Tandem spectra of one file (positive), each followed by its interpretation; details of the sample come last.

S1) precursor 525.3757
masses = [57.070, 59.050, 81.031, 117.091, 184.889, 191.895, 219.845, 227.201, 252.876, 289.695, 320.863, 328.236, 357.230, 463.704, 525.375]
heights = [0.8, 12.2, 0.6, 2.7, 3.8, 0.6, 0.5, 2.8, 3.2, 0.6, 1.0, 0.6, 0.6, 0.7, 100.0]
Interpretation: [M+Na]+ of C28H54O7; a weak lead is CCCCCCCCCCCC(=O)OCCOCCOCCOCCOC(=O)CCCCCCC or something close to it. Another ion of the same compound would help confirm this. Retention 530 s.
Peak assignments: m/z 57.070 C4H9+; m/z 59.050 C3H7O+; m/z 81.031 C3H6NaO+; m/z 117.091 C6H13O2+; m/z 227.201 C14H27O2+; m/z 525.375 C28H54NaO7+ (precursor)

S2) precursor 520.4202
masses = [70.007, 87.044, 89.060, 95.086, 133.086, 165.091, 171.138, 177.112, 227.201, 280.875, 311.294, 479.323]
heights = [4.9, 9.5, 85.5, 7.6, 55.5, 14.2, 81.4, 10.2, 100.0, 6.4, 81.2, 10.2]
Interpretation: [M+NH4]+ of C28H54O7; a weak lead is CCCCCCCCCCCC(=O)OCCOCCOCCOCCOC(=O)CCCCCCC or something close to it. Retention 531 s.
Possible structures for C28H54O7 [M+NH4]+ (probability): CCCCCCCCCCCC(=O)OCCOCCOCCOCCOC(=O)CCCCCCC 0.35; CCCCCCCCCCCC(=O)OCCOCCOCCOCCOC(=O)C(CC)CCCC 0.24; something else 0.41
Peak assignments: m/z 87.044 C4H7O2+; m/z 95.086 C7H11+; m/z 165.091 C10H13O2+; m/z 171.138 C10H19O2+; m/z 227.201 C14H27O2+; m/z 311.294 C20H39O2+

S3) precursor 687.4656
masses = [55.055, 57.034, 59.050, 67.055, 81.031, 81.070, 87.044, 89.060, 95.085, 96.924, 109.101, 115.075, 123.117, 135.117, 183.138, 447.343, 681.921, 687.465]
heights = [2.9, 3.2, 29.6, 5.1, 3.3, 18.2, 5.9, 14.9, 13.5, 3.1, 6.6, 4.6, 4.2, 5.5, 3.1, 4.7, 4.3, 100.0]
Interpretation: Ion C35H68NaO11+, likely [M+Na]+ of C35H68O11; structure open. Another ion of the same compound would help confirm this. Retention 531 s.
Peak assignments: m/z 55.055 C4H7+; m/z 57.034 C3H5O+; m/z 59.050 C3H7O+; m/z 67.055 C5H7+; m/z 81.031 C3H6NaO+; m/z 81.070 C6H9+; m/z 87.044 C4H7O2+; m/z 89.060 C4H9O2+; m/z 95.085 C7H11+; m/z 109.101 C8H13+; m/z 115.075 C6H11O2+; m/z 123.117 C9H15+; m/z 135.117 C10H15+; m/z 183.138 C11H19O2+; m/z 447.343 C26H48NaO4+; m/z 687.465 C35H68NaO11+ (precursor)

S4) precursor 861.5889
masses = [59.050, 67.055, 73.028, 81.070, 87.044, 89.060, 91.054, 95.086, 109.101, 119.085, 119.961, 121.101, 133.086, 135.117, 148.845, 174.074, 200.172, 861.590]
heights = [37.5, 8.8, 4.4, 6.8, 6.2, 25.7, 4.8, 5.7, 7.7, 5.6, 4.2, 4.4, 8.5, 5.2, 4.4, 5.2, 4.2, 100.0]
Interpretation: Ion formula probably C44H86NaO14+. This scan alone may not settle the call. Retention 534 s.
Possible structures for C44H86O14 [M+Na]+ (probability): CCCCCCCCCCCC(=O)OCCOCCOCCOCCOCCOCCOCCOCCOCCOCCOCCOC(=O)CCCCCCCCC 0.24; something else 0.76
Peak assignments: m/z 59.050 C3H7O+; m/z 67.055 C5H7+; m/z 73.028 C3H5O2+; m/z 81.070 C6H9+; m/z 87.044 C4H7O2+; m/z 89.060 C4H9O2+; m/z 91.054 C7H7+; m/z 95.086 C7H11+; m/z 109.101 C8H13+; m/z 119.085 C9H11+; m/z 121.101 C9H13+; m/z 135.117 C10H15+; m/z 861.590 C44H86NaO14+ (precursor)

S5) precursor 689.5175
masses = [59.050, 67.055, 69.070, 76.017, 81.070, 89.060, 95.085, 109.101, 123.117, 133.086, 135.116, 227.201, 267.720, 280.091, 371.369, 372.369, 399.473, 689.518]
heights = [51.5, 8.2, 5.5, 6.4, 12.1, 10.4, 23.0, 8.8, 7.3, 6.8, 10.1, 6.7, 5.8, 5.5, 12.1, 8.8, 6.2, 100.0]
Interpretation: [M+Na]+ of C36H74O10; a weak lead is CCCCCCCCCCCCOCC(C)OCC(C)OCC(C)OCC(C)OCC(C)OCC(C)OCCOCCOCCO or something close to it. Likely class: Organooxygen compounds. Another ion of the same compound would help confirm this. Retention 536 s.
Peak assignments: m/z 59.050 C3H7O+; m/z 67.055 C5H7+; m/z 69.070 C5H9+; m/z 81.070 C6H9+; m/z 95.085 C7H11+; m/z 109.101 C8H13+; m/z 123.117 C9H15+; m/z 135.116 C10H15+; m/z 227.201 C14H27O2+; m/z 689.518 C36H74NaO10+ (precursor)

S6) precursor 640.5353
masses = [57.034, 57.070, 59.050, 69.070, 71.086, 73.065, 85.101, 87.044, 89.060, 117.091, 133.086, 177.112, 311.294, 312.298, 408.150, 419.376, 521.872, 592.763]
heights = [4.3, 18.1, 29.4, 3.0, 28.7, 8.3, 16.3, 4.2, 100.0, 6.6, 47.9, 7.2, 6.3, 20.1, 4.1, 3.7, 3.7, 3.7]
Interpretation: [M+NH4]+ of C34H70O9; a weak lead is CCCCCCCCCCCCCCCCCCOCCOCCOCCOCCOCCOCCOCCOCCO or something close to it. Retention 538 s.
Possible structures for C34H70O9 [M+NH4]+ (probability): CCCCCCCCCCCCCCCCCCOCCOCCOCCOCCOCCOCCOCCOCCO 0.59; something else 0.41
Peak assignments: m/z 57.034 C3H5O+; m/z 57.070 C4H9+; m/z 59.050 C3H7O+; m/z 71.086 C5H11+; m/z 73.065 C4H9O+; m/z 85.101 C6H13+; m/z 87.044 C4H7O2+; m/z 117.091 C6H13O2+; m/z 311.294 C20H39O2+

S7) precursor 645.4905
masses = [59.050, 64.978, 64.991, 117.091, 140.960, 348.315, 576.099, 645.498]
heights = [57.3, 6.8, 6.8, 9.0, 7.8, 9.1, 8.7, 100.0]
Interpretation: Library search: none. No confident formula. By mass alone: 117.091 C6H13O2+, 59.050 C3H7O+. Retention 538 s.

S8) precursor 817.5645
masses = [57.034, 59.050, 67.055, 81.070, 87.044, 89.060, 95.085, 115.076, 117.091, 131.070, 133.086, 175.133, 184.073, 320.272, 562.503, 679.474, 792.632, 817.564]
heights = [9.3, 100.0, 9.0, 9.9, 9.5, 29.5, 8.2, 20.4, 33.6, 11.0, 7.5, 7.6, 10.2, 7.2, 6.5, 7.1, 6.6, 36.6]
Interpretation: [M+Na]+ of C42H82O13; a weak lead is CCCCCCCCCCCC(=O)OCCOCCOCCOCCOCCOCCOCCOCCOCCOCCOC(=O)CCCCCCCCC or something close to it. This scan alone may not settle the call. Retention 539 s.
Possible structures for C42H82O13 [M+Na]+ (probability): CCCCCCCCCCCC(=O)OCCOCCOCCOCCOCCOCCOCCOCCOCCOCCOC(=O)CCCCCCCCC 0.58; something else 0.42
Peak assignments: m/z 57.034 C3H5O+; m/z 59.050 C3H7O+; m/z 67.055 C5H7+; m/z 81.070 C6H9+; m/z 87.044 C4H7O2+; m/z 89.060 C4H9O2+; m/z 95.085 C7H11+; m/z 115.076 C6H11O2+; m/z 117.091 C6H13O2+; m/z 131.070 C6H11O3+; m/z 175.133 C9H19O3+; m/z 184.073 C9H12O4+•; m/z 817.564 C42H82NaO13+ (precursor)

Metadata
Sample origin: Homo sapiens
Acquired on: Q Exactive
Study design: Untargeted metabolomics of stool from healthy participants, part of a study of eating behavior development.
Material: stool
Clinical group: healthy
Extract: ethanol-water (9:1)
Method: C18 RP-UHPLC, Q Exactive, positive mode
Dataset: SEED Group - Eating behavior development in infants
